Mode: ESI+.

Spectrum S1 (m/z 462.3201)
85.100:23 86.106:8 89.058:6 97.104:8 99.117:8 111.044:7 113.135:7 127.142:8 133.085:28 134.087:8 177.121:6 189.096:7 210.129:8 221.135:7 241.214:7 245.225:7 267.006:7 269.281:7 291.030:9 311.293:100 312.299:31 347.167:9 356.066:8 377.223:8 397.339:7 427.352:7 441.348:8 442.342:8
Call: Ion formula probably C27H44NO5+. tR 477 s.
Annotated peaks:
m/z 99.117 C7H15+
m/z 111.044 C6H7O2+
m/z 241.214 C15H29O2+
m/z 245.225 C18H29+
m/z 311.293 C20H39O2+
Structure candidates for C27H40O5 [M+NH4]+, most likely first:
CC1CCC2(OC1)OC1CC3C4CCC5CC(O)CCC5(C)C4C(=O)C(=O)C3(C)C1C2C 0.07
Nummularogenin, CC1CCC2(OC1)OC1CC3C4CCC5CC(O)C(=O)CC5(C)C4CC(=O)C3(C)C1C2C 0.07
Kammogenin, CC1CCC2(OC1)OC1CC3C4CC=C5CC(O)C(O)CC5(C)C4CC(=O)C3(C)C1C2C 0.05
CC1COC2(OC3CC4C5CCC6CC(O)CCC6(C)C5CC(=O)C4(C)C3C2C)C(=O)C1 0.04
not listed 0.77

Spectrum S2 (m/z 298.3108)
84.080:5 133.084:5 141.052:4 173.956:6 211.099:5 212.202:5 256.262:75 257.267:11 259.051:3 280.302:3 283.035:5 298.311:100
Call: Ion C19H40NO+, likely [M+H]+ of C19H39NO; structure open. This scan alone may not settle the call. tR 475 s.
Annotated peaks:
m/z 84.080 C5H10N+
m/z 256.262 C16H34NO+
m/z 298.311 C19H40NO+ precursor

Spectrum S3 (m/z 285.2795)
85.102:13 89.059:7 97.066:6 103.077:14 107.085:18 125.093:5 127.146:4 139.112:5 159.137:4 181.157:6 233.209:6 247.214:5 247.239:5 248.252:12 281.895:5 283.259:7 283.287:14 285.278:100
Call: Tentatively ethyl hexadecanoate, CCCCCCCCCCCCCCCC(=O)OCC or a related isomer (C18H36O2, [M+H]+). tR 489 s.

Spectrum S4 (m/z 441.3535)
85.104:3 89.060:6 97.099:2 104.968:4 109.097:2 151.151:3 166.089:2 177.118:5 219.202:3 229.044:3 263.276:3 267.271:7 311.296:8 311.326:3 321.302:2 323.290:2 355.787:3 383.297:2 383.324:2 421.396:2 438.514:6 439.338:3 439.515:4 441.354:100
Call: Ion formula probably C24H50NaO5+. This ion alone may not settle the call. tR 477 s.

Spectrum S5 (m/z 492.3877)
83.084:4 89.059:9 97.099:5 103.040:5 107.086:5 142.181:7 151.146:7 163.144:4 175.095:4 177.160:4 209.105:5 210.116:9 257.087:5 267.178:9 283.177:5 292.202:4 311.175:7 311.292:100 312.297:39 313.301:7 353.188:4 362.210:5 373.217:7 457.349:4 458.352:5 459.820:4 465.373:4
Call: Ion formula probably C26H54NO7+. This ion alone may not settle the call. tR 483 s.
Annotated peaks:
m/z 83.084 C6H11+
m/z 107.086 C8H11+
m/z 267.178 C12H27O6+
m/z 311.292 C20H39O2+
m/z 457.349 C26H49O6+

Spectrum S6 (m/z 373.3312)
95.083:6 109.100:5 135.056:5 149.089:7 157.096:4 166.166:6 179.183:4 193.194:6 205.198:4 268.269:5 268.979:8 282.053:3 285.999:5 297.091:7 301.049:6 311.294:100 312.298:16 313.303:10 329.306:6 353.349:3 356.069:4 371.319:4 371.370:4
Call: Ion C22H45O4+, likely [M+H]+ of C22H44O4; structure open. This scan alone may not settle the call. tR 494 s.
Annotated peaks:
m/z 193.194 C14H25+
m/z 311.294 C20H39O2+
m/z 329.306 C20H41O3+
Structure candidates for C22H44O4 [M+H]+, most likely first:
2-(2-hydroxyethoxy)ethyl octadecanoate, CCCCCCCCCCCCCCCCCC(=O)OCCOCCO 0.35
2-(2-hydroxyethoxy)ethyl 16-methylheptadecanoate, CC(C)CCCCCCCCCCCCCCC(=O)OCCOCCO 0.15
2-(2-hydroxyethoxy)ethyl 2-octyldecanoate, CCCCCCCCC(CCCCCCCC)C(=O)OCCOCCO 0.06
not listed 0.44

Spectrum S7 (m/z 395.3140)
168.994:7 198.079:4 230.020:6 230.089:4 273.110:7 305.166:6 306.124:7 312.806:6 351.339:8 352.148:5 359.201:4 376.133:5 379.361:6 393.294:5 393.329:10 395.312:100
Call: Ion formula probably C24H43O4+. This scan alone may not settle the call. tR 494 s.

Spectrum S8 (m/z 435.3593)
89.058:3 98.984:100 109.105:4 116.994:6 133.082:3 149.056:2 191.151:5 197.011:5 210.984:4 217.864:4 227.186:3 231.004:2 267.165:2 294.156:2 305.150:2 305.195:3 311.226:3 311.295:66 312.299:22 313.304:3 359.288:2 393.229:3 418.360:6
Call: [M+H]+ of C24H51O4P; best candidate, uncertain: Tris(2-ethylhexyl)phosphate, CCCCC(CC)COP(=O)(OCC(CC)CCCC)OCC(CC)CCCC. This scan alone may not settle the call. tR 494 s.
Annotated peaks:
m/z 98.984 H4O4P+
Structure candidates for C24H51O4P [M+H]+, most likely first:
Tris(2-ethylhexyl)phosphate, CCCCC(CC)COP(=O)(OCC(CC)CCCC)OCC(CC)CCCC 0.62
dodecyl dihexyl phosphate, CCCCCCCCCCCCOP(=O)(OCCCCCC)OCCCCCC 0.07
trioctyl phosphate, CCCCCCCCOP(=O)(OCCCCCCCC)OCCCCCCCC 0.05
didodecyl hydrogen phosphate, CCCCCCCCCCCCOP(=O)(O)OCCCCCCCCCCCC 0.03
not listed 0.23

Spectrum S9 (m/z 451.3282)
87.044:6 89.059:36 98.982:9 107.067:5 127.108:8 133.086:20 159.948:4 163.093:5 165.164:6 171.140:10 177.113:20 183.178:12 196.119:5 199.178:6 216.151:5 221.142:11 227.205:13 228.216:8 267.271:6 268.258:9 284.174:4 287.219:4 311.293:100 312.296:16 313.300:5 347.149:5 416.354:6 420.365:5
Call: Ranked ion formulas (unconfirmed): C23H47O8+, score 0.10. By mass alone: 165.164 C12H21+, 89.059 C4H9O2+, 87.044 C4H7O2+. Often a marker: 89.059 (polyethylene glycol unit); isomers are possible. tR 476 s.

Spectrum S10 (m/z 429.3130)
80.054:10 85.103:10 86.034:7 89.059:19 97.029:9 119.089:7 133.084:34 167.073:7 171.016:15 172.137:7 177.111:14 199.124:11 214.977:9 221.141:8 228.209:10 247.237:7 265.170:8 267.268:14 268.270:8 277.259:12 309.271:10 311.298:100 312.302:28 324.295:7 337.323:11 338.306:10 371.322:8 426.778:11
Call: Ion formula probably C26H41N2O3+. This scan alone may not settle the call. Much of the strong signal is not assigned to this ion. tR 478 s.

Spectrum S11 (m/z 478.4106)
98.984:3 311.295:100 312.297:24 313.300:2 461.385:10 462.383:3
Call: Composition C26H56NO6+; not identified further. Much of the strong signal is not assigned to this ion. tR 491 s.

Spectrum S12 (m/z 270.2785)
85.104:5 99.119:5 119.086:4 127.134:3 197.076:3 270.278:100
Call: Ion formula probably C17H36NO+. tR 487 s.

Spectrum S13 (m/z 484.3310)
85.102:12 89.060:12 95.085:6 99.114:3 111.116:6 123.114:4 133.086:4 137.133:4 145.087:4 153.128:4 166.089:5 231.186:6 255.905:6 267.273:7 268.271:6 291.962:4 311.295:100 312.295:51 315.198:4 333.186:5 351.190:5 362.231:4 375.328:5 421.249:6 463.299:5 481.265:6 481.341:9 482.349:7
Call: By mass alone: 111.116 C8H15+, 95.085 C7H11+, 89.060 C4H9O2+, 85.102 C6H13+. tR 475 s.

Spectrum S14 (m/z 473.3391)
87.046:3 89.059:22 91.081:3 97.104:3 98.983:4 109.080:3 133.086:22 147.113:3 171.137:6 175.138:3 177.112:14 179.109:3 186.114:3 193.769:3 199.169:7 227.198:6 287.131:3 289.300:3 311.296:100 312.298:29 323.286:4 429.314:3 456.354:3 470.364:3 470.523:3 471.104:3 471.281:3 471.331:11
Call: Ion formula probably C31H46NaO2+. This scan alone may not settle the call. tR 474 s.

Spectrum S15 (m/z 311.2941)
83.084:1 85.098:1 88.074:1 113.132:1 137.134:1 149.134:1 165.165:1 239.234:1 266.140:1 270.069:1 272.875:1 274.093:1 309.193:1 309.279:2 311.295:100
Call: Ion C20H39O2+, likely [M+H]+ of C20H38O2; structure open. tR 482 s.

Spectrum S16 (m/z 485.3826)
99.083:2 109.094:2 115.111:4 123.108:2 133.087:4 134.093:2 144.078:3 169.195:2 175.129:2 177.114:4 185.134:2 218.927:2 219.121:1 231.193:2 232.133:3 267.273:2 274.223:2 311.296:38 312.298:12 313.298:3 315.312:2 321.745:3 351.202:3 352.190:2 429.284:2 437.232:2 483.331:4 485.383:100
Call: Ion formula probably C28H53O6+. tR 477 s.
Annotated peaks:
m/z 115.111 C7H15O+
m/z 169.195 C12H25+
m/z 311.296 C20H39O2+
m/z 485.383 C28H53O6+ precursor
Structure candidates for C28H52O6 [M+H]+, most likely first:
C=C(C)C(=O)OCCOCCOCCOC(=O)CCCCCCCCCCCCCCCCC 0.14
CC(C)CCCCCCCCOC(=O)OC1CCCC(OC(=O)OCCCCCCC(C)C)C1 0.12
CC(C)CCCCCCCOC(=O)OC1CCCC(OC(=O)OCCCCCCCC(C)C)C1 0.08
CC(C)CCCCCCCCCCOC(=O)OC1CCCC(OC(=O)OCCCCC(C)C)C1 0.07
CC(C)CCCCCCCCCOC(=O)OC1CCCC(OC(=O)OCCCCCC(C)C)C1 0.06
not listed 0.53

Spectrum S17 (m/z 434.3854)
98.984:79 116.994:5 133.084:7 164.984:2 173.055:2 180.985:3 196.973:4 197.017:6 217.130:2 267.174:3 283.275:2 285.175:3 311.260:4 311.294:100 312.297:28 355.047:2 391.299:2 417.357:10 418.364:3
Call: Composition C24H52NO5+; not identified further. Much of the strong signal is not assigned to this ion. tR 492 s.

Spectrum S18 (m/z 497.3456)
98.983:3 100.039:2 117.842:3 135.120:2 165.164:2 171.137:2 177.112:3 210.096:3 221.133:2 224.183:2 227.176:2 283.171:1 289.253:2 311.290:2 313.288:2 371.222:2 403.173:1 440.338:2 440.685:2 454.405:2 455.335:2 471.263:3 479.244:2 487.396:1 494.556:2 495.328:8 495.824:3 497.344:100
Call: Ion formula probably C28H49O7+. This scan alone may not settle the call. tR 480 s.

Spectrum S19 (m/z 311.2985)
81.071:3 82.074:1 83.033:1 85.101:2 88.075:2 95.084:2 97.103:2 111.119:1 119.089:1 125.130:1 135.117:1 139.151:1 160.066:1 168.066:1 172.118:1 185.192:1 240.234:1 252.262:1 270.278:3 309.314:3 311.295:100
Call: By mass alone: 88.075 C4H10NO+, 85.101 C6H13+. tR 486 s.

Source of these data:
Sample origin: Homo sapiens
MS platform: maXis impact HD
Material: stool (fecal swab)
Extract: 90% ethanol-water
Method: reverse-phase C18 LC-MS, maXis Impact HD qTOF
Study: American Gut Phase 1 - Metabolomics
